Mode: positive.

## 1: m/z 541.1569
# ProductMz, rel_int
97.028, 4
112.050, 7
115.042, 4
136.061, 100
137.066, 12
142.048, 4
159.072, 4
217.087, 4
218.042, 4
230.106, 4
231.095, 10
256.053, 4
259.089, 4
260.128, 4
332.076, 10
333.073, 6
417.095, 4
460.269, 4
Ion formula probably C19H26N8O9P+. Confidence 0.56. Retention 131 s.
Structure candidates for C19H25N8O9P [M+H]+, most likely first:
- dCpdA, N=c1ccn(C2CC(OP(=O)(O)OCC3OC(n4cnc5c(N)ncnc54)CC3O)C(CO)O2)c(O)n1: 40%
- dApdC, Nc1ccn(C2CC(O)C(COP(=O)(O)OC3CC(n4cnc5c(N)ncnc54)OC3CO)O2)c(=O)n1: 4%
- something else: 56%

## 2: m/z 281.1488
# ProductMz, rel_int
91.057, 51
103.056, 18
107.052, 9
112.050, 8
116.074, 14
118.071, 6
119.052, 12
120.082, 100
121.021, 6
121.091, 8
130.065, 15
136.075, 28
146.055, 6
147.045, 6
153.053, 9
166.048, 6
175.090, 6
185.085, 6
Fragments with one fitting formula: 120.082 C8H10N+. Often a marker: 120.082 (phenylalanine immonium); isomers are possible. Retention 138 s.

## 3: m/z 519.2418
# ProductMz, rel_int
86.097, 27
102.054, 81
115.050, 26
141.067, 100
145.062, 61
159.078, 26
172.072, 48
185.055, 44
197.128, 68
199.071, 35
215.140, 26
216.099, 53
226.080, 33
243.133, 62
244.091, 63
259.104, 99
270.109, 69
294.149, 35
Fragments with one fitting formula: 102.054 C4H8NO2+, 86.097 C5H12N+. Often a marker: 86.097 (leucine or isoleucine immonium); isomers are possible. Retention 155 s.

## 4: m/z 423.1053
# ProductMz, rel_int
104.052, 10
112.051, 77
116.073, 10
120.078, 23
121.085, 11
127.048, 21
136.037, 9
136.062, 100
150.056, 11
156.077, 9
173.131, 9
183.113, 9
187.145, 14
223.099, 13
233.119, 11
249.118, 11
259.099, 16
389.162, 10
Fragments with one fitting formula: 121.085 C5H13O3+. Retention 159 s.

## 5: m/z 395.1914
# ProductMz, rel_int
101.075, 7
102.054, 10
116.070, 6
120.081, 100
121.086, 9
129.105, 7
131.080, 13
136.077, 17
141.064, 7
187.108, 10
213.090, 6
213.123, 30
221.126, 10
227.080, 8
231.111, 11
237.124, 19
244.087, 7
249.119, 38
Fragments with one fitting formula: 131.080 C5H11N2O2+, 116.070 C5H10NO2+, 102.054 C4H8NO2+. Retention 164 s.

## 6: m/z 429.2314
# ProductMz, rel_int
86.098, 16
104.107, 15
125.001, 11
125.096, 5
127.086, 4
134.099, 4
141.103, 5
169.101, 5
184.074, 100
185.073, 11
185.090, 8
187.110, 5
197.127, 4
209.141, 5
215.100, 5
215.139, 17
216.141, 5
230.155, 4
Fragments with one fitting formula: 104.107 C5H14NO+, 86.098 C5H12N+. Often a marker: 104.107 (choline); isomers are possible. Retention 200 s.

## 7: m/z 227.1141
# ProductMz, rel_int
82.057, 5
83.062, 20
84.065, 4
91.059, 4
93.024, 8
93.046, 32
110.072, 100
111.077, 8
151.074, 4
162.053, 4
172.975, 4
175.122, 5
Likely formula C9H14N4O3 ([M+H]+, ion C9H15N4O3+). Class: Carboxylic acids and derivatives. This scan alone may not settle the call. Confidence 0.89. Retention 201 s.
Structure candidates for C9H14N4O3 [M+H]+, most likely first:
- CC(NC(=O)C(N)Cc1cnc[nH]1)C(=O)O: 33%
- Alanylhistidine, CC(N)C(=O)NC(Cc1cnc[nH]1)C(=O)O: 3%
- something else: 64%

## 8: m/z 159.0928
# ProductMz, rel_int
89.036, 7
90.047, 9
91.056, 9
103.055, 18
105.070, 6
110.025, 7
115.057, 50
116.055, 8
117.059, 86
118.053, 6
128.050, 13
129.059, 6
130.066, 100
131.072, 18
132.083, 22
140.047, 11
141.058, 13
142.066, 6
Mass differences fit HCN to 132.083, CH5N to 128.050. Peaks explained: 132.083 C9H10N+, 130.066 C9H8N+. Likely formula C10H10N2 ([M+H]+, ion C10H11N2+). Confidence 0.85. Retention 207 s.
Structure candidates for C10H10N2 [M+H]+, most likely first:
- Nicotyrine, Cn1cccc1-c1cccnc1: 12%
- 1,5-Naphthalenediamine, Nc1cccc2c(N)cccc12: 6%
- 2-methyl-8-quinolinamine, Cc1ccc2cccc(N)c2n1: 4%
- something else: 78%

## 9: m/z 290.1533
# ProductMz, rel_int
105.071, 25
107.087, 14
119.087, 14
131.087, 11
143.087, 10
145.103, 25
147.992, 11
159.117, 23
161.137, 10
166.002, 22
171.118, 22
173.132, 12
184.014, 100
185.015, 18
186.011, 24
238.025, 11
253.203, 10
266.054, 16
Fragments with one fitting formula: 159.117 C12H15+, 145.103 C11H13+, 131.087 C10H11+, 107.087 C8H11+, 105.071 C8H9+. Retention 231 s.

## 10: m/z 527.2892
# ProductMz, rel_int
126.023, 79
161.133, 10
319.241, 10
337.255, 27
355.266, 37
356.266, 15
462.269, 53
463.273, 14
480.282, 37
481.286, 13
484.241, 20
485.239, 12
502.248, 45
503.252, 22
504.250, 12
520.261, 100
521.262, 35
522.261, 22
Fragments with one fitting formula: 161.133 C12H17+. Retention 232 s.

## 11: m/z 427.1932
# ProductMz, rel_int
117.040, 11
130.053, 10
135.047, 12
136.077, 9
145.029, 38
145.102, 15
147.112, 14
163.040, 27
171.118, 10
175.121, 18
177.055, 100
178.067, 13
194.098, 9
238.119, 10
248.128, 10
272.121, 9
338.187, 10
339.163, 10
Fragments with one fitting formula: 147.112 C6H15N2O2+, 145.102 C11H13+. Retention 247 s.

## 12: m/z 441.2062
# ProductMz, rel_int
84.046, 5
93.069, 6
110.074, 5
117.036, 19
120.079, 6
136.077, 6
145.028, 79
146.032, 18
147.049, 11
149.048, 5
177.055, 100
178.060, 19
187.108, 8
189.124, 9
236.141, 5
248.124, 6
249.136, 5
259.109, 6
Likely Diferuloyl putrescine, COc1cc(C=CC(=O)NCCCCNC(=O)C=Cc2ccc(O)c(OC)c2)ccc1O (C24H28N2O6, [M+H]+). Class: Cinnamic acids and derivatives. Confidence 0.77. Retention 267 s.
Structure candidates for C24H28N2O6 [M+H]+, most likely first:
- Diferuloyl putrescine, COc1cc(C=CC(=O)NCCCCNC(=O)C=Cc2ccc(O)c(OC)c2)ccc1O: 77%
- something else: 23%

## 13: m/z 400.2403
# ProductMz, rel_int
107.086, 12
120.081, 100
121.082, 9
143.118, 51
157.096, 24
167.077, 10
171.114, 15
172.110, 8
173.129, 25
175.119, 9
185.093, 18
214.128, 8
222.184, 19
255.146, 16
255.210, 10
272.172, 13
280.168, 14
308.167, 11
No annotation. Retention 332 s.

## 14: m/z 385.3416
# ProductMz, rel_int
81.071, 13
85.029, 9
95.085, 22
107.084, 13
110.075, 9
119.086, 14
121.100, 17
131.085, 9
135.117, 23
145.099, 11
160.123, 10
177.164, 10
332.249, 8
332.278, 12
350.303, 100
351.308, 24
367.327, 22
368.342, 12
Mass differences fit H2O + NH3 to 350.303. Fragments with one fitting formula: 85.029 C4H5O2+, 81.071 C6H9+. Ranked ion formulas (unconfirmed): C22H45N2O3+ 0.15. Retention 343 s.

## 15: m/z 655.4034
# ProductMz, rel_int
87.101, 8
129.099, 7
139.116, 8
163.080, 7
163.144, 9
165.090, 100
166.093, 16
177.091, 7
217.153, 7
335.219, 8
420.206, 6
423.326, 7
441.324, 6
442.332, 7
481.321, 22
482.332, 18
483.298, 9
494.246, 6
Ion formula probably C35H59O11+. This scan alone may not settle the call. Confidence 0.76. Retention 368 s.
Structure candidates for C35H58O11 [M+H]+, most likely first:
- CCC1(C2OC(C(O)C(C)CC(C)C(=O)O)CC2C)CCC(C2(C)CCC3(CC(=O)C(C)C(C(C)C(OC)C(C)C(=O)O)O3)O2)O1: 10%
- something else: 90%

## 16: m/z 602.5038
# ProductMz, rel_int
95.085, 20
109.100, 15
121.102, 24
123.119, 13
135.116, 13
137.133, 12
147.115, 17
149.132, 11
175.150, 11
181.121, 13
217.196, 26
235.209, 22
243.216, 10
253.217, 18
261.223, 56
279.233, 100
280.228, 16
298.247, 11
Ion formula probably C34H68NO7+. This ion alone may not settle the call. Confidence 0.52. Retention 456 s.

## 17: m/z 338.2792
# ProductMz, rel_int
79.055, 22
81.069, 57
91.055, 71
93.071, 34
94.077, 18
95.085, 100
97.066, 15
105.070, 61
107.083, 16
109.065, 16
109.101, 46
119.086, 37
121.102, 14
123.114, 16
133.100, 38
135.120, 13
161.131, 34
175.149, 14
Fragments with one fitting formula: 121.102 C9H13+, 97.066 C6H9O+, 93.071 C7H9+, 91.055 C7H7+, 79.055 C6H7+. Often a marker: 91.055 (benzyl or tropylium); isomers are possible. Retention 463 s.

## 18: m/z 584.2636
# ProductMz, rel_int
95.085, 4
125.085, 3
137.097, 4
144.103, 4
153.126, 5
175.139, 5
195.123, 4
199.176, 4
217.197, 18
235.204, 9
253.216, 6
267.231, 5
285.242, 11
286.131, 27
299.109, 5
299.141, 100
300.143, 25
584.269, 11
Ranked ion formulas (unconfirmed): C33H39NNaO7+ 0.08. Retention 563 s.

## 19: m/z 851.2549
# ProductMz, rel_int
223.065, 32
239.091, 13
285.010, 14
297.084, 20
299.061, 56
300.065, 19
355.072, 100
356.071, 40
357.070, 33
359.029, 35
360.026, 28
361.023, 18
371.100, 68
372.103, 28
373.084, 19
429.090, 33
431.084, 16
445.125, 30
Reads as siloxane background ion. Confidence 0.95. Retention 645 s.

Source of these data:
Species: Mus musculus
Instrument: maXis
Preparation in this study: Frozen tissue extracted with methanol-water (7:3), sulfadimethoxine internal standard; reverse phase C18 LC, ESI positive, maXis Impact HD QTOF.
Extract: methanol-water (7:3)
Background: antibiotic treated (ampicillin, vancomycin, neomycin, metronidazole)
Health: healthy
Method: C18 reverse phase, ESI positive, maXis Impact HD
Dataset: Antibiotic Mice All Tissue
Tags: Antibiotics, Bile Acids, Mice tissue
